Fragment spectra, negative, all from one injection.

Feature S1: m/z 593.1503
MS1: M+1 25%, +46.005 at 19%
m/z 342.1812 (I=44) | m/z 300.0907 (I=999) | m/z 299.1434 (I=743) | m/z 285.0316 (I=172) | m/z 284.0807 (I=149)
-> Composition C27H29O15-; not identified further. This scan alone may not settle the call. Some main peaks are unassigned, so the spectrum may be mixed. Retention time: 2829 s. Energy setting: 35.

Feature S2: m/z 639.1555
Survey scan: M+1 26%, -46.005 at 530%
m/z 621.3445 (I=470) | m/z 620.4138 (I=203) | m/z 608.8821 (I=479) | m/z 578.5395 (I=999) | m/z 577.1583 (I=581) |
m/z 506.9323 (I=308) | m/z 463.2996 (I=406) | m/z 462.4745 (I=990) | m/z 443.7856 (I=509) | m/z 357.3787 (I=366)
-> Best ion formula, uncertain: C28H31O17-. Some main peaks are unassigned, so the spectrum may be mixed. Retention time: 2830 s. Energy setting: 35.

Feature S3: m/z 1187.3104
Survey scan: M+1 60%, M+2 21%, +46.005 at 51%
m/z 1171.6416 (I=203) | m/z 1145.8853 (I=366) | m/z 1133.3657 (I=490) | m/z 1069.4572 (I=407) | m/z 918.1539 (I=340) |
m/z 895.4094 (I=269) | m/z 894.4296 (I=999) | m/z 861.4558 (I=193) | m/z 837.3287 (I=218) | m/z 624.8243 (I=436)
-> Best ion formula, uncertain: C54H59O30-. This scan alone may not settle the call. Some main peaks are unassigned, so the spectrum may be mixed. Retention time: 2819 s. Energy setting: 35.

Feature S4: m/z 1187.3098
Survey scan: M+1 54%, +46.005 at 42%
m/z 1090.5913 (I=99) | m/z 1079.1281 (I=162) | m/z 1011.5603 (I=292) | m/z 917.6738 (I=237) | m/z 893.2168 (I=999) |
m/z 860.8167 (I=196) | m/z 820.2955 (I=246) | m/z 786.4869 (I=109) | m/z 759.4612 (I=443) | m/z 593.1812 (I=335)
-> Best ion formula, uncertain: C54H59O30-. Some main peaks are unassigned, so the spectrum may be mixed. Retention time: 2838 s. Energy setting: 35.

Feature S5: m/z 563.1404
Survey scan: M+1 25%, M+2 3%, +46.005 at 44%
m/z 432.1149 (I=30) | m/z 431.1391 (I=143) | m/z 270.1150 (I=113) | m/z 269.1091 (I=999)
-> Best ion formula, uncertain: C26H27O14-. This ion alone may not settle the call. Some main peaks are unassigned, so the spectrum may be mixed. Retention time: 2812 s. Energy setting: 35.

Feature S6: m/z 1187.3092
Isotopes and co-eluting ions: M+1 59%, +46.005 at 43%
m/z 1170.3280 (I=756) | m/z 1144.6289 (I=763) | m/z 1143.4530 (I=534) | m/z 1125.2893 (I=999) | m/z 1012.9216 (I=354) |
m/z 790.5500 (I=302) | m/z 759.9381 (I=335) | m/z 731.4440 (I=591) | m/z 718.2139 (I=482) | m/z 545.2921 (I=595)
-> Best ion formula, uncertain: C54H59O30-. Some main peaks are unassigned, so the spectrum may be mixed. Retention time: 2836 s. Energy setting: 35.

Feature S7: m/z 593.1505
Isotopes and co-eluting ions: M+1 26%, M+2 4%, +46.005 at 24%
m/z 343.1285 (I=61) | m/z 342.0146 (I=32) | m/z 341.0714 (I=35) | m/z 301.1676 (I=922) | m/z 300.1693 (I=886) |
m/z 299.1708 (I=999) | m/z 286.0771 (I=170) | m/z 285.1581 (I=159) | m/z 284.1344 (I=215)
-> Best ion formula, uncertain: C27H29O15-. This scan alone may not settle the call. Retention time: 2818 s. Energy setting: 35.

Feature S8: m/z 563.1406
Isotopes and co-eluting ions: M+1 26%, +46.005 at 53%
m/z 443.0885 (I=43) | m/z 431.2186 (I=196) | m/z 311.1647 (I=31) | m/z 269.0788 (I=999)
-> Composition C26H27O14-; not identified further. This scan alone may not settle the call. Some main peaks are unassigned, so the spectrum may be mixed. Retention time: 2833 s. Energy setting: 35.

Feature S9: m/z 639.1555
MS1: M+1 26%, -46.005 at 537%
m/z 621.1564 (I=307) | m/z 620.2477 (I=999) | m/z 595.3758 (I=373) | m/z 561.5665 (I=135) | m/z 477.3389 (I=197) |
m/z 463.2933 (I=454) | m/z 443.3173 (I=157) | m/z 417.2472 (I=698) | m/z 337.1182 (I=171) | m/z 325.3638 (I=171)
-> Best ion formula, uncertain: C28H31O17-. Some main peaks are unassigned, so the spectrum may be mixed. Retention time: 2825 s. Energy setting: 35.

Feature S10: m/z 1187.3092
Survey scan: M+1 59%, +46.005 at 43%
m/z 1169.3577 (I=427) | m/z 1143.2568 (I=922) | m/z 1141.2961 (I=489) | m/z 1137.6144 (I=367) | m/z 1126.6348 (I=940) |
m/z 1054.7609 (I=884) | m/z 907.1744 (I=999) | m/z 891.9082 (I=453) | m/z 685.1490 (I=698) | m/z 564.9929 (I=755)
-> Best ion formula, uncertain: C54H59O30-. Some main peaks are unassigned, so the spectrum may be mixed. Retention time: 2835 s. Energy setting: 35.

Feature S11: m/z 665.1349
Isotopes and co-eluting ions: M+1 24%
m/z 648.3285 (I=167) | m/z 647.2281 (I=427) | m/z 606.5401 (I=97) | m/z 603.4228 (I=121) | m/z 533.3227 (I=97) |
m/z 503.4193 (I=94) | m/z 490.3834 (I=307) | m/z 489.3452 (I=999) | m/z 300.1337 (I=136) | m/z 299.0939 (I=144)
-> Best ion formula, uncertain: C29H29O18-. This scan alone may not settle the call. Some main peaks are unassigned, so the spectrum may be mixed. Retention time: 2813 s. Energy setting: 35.

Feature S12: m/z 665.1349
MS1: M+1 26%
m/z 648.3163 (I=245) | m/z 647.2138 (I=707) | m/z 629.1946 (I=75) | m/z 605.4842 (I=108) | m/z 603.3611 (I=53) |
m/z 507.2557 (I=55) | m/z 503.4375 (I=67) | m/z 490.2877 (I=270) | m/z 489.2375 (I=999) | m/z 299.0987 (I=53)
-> Best ion formula, uncertain: C29H29O18-. This scan alone may not settle the call. Some main peaks are unassigned, so the spectrum may be mixed. Retention time: 2811 s. Energy setting: 35.

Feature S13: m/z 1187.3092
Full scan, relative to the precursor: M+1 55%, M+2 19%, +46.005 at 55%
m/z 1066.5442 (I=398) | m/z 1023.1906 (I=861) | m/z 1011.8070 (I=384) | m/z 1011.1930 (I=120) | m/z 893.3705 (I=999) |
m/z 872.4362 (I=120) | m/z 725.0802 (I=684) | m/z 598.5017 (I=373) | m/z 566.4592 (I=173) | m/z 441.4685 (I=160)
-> Best ion formula, uncertain: C54H59O30-. Retention time: 2833 s. Energy setting: 35.

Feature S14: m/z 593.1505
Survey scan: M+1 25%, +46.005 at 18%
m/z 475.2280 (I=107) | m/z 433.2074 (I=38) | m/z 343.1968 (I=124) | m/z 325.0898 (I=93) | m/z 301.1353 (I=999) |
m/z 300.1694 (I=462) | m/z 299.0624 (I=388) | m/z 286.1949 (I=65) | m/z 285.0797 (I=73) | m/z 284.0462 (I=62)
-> Best ion formula, uncertain: C27H29O15-. This scan alone may not settle the call. Some main peaks are unassigned, so the spectrum may be mixed. Retention time: 2837 s. Energy setting: 35.

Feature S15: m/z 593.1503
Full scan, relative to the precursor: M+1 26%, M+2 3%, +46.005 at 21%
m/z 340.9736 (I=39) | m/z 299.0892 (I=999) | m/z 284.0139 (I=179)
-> Composition C27H29O15-; not identified further. This scan alone may not settle the call. Retention time: 2822 s. Energy setting: 35.

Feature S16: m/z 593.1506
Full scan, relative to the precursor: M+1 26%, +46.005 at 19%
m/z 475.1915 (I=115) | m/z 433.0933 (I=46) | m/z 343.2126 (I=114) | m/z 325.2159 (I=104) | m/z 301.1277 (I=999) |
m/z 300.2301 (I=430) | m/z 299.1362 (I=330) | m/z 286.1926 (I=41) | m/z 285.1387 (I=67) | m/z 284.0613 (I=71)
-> Best ion formula, uncertain: C27H29O15-. This scan alone may not settle the call. Retention time: 2840 s. Energy setting: 35.

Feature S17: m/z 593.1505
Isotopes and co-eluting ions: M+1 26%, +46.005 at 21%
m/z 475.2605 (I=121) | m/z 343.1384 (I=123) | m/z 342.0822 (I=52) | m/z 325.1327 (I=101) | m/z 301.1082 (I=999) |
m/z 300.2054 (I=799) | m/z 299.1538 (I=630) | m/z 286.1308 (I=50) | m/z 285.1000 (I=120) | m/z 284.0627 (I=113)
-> Best ion formula, uncertain: C27H29O15-. This scan alone may not settle the call. Some main peaks are unassigned, so the spectrum may be mixed. Retention time: 2838 s. Energy setting: 35.

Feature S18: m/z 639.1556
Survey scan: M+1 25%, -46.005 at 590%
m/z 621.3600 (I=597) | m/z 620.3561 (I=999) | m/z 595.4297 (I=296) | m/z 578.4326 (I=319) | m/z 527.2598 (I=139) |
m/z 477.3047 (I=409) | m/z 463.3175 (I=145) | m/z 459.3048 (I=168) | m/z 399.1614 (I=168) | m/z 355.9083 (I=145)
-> Best ion formula, uncertain: C28H31O17-. This scan alone may not settle the call. Some main peaks are unassigned, so the spectrum may be mixed. Retention time: 2827 s. Energy setting: 35.

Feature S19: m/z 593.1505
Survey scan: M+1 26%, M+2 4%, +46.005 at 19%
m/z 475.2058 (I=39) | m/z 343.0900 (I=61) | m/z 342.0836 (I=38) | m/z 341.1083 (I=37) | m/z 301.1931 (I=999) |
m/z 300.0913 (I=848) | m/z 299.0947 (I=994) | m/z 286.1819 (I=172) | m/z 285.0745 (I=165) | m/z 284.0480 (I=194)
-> Best ion formula, uncertain: C27H29O15-. This scan alone may not settle the call. Some main peaks are unassigned, so the spectrum may be mixed. Retention time: 2820 s. Energy setting: 35.

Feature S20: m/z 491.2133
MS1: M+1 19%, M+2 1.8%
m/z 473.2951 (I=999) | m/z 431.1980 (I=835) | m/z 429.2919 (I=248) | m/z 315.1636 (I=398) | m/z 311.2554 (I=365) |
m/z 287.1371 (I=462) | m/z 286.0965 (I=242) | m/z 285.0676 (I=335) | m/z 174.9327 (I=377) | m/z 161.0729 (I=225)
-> Best ion formula, uncertain: C22H35O12-. This scan alone may not settle the call. Some main peaks are unassigned, so the spectrum may be mixed. Retention time: 2840 s. Energy setting: 35.

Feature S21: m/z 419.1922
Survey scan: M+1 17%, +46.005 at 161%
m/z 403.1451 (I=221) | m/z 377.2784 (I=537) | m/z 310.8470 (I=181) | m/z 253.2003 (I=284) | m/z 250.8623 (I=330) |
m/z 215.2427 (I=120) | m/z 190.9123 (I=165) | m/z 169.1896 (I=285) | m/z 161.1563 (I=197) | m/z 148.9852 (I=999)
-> Best ion formula, uncertain: C19H31O10-. This ion alone may not settle the call. Some main peaks are unassigned, so the spectrum may be mixed. Retention time: 2840 s. Energy setting: 35.

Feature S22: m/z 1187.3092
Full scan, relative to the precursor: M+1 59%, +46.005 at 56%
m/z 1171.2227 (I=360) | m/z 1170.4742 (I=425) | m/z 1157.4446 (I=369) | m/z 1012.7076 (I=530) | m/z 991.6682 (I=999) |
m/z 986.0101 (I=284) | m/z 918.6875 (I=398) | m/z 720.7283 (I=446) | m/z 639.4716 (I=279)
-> Best ion formula, uncertain: C54H59O30-. Some main peaks are unassigned, so the spectrum may be mixed. Retention time: 2820 s. Energy setting: 35.

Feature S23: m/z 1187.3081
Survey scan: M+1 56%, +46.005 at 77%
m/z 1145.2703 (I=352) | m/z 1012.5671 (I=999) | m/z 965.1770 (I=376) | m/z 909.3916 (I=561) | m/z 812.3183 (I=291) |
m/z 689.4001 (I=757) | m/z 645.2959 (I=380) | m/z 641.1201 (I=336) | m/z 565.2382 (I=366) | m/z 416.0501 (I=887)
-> Best ion formula, uncertain: C54H59O30-. This scan alone may not settle the call. Retention time: 2823 s. Energy setting: 35.

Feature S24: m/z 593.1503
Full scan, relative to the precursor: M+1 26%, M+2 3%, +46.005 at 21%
m/z 343.0574 (I=55) | m/z 342.2147 (I=49) | m/z 341.1130 (I=36) | m/z 301.1169 (I=902) | m/z 300.1371 (I=880) C18H20O4-• |
m/z 299.1302 (I=999) C18H19O4- | m/z 286.0542 (I=144) | m/z 285.0745 (I=135) | m/z 284.0692 (I=180) C16H12O5-•
-> Likely formula C27H30O15 ([M-H]-, ion C27H29O15-). This scan alone may not settle the call. Retention time: 2822 s. Energy setting: 35.
Possible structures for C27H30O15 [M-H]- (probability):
- COc1cc(-c2cc(=O)c3c(O)cc(OC4OC(CO)C(O)C(O)C4OC4OC(CO)C(O)C4O)cc3o2)ccc1O 0.15
- 3'-Methoxyapiin, COc1cc(-c2cc(=O)c3c(O)cc(OC4OC(CO)C(O)C(O)C4OC4OCC(O)(CO)C4O)cc3o2)ccc1O 0.07
- COc1ccc(-c2cc(=O)c3c(O)cc(OC4OC(COC5OCC(O)C(O)C5O)C(O)C(O)C4O)cc3o2)cc1O 0.04
- COc1c(OC2OC(COC3OCC(O)(CO)C3O)C(O)C(O)C2O)cc2occ(-c3ccc(O)cc3)c(=O)c2c1O 0.04
- COc1cc(-c2coc3c(OC4OC(COC5OCC(O)(CO)C5O)C(O)C(O)C4O)c(O)ccc3c2=O)ccc1O 0.03
- something else 0.67

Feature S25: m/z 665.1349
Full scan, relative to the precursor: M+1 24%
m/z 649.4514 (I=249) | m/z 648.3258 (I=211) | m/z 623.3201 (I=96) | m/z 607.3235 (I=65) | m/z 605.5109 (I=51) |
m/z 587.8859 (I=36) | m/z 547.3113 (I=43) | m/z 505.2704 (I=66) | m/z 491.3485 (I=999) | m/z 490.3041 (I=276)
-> Best ion formula, uncertain: C29H29O18-. This scan alone may not settle the call. Some main peaks are unassigned, so the spectrum may be mixed. Retention time: 2814 s. Energy setting: 35.

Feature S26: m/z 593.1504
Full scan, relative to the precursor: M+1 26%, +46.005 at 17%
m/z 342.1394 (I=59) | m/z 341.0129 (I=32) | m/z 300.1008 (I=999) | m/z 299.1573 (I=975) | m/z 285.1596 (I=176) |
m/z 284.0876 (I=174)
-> Best ion formula, uncertain: C27H29O15-. This scan alone may not settle the call. Retention time: 2831 s. Energy setting: 35.

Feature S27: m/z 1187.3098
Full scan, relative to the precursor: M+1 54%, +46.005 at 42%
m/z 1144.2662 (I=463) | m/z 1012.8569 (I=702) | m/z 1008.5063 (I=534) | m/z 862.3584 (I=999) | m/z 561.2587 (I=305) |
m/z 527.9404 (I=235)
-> Best ion formula, uncertain: C54H59O30-. This scan alone may not settle the call. Some main peaks are unassigned, so the spectrum may be mixed. Retention time: 2839 s. Energy setting: 35.

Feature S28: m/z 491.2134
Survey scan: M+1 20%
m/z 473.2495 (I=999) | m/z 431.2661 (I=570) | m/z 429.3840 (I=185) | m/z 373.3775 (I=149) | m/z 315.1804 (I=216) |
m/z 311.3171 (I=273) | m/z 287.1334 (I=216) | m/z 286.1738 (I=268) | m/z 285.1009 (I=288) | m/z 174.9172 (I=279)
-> Best ion formula, uncertain: C22H35O12-. Some main peaks are unassigned, so the spectrum may be mixed. Retention time: 2838 s. Energy setting: 35.

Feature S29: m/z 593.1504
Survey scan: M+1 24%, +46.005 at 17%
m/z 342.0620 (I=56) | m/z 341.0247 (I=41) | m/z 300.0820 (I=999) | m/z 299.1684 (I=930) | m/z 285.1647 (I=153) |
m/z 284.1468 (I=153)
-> Best ion formula, uncertain: C27H29O15-. This scan alone may not settle the call. Retention time: 2833 s. Energy setting: 35.

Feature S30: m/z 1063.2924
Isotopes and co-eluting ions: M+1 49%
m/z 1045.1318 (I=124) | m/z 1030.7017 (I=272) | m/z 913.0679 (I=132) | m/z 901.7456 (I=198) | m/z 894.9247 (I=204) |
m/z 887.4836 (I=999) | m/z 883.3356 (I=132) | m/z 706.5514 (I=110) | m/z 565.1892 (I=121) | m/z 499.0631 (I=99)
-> Best ion formula, uncertain: C48H55O27-. Some main peaks are unassigned, so the spectrum may be mixed. Retention time: 2816 s. Energy setting: 35.

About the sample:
Listed for the study as a whole: Petroselinum crispum, blank sample
Instrument: LTQ-FT (Thermo Fisher Scientific)
Sample: tissue: shoot; cultivar: Paramount; organism: Petroselinum crispum; treatment: greenhouse grown
Study: LC-MS analysis of parsley
